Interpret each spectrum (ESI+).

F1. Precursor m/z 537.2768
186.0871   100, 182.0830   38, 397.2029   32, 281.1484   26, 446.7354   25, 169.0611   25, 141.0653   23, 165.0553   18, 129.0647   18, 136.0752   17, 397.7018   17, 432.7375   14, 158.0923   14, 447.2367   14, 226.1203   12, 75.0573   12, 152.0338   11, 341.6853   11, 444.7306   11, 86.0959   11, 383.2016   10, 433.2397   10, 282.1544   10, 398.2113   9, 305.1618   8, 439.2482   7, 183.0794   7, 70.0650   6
By mass alone: 169.0611 C7H9N2O3+, 158.0923 C6H12N3O2+, 70.0650 C4H8N+. RT 162 s.

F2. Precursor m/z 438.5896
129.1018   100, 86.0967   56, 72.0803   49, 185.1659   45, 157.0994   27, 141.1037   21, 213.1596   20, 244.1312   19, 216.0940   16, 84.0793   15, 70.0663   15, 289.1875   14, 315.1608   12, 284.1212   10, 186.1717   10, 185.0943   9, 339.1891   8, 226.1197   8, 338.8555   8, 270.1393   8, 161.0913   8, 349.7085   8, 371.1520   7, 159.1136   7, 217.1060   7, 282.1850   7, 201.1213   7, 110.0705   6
By mass alone: 86.0967 C5H12N+. Commonly read as 86.0967 (leucine or isoleucine immonium), though other structures fit. RT 155 s.

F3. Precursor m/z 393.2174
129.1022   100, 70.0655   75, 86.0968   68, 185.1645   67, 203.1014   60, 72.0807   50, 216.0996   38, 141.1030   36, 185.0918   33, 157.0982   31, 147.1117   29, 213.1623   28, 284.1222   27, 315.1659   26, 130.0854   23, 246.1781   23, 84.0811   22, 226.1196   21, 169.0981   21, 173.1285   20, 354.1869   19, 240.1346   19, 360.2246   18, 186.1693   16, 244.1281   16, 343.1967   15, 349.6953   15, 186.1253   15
By mass alone: 173.1285 C8H17N2O2+, 129.1022 C6H13N2O+, 86.0968 C5H12N+, 84.0811 C5H10N+, 72.0807 C4H10N+, 70.0655 C4H8N+. Commonly read as 86.0968 (leucine or isoleucine immonium), 84.0811 (lysine or pipecolate immonium), 70.0655 (proline immonium), though other structures fit. RT 147 s.

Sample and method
Sample origin: Homo sapiens
Instrument: maXis
Preparation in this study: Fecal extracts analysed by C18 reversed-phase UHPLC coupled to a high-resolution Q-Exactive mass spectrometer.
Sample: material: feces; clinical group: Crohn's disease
Data set: IBD Severity Part 2 Human Samples
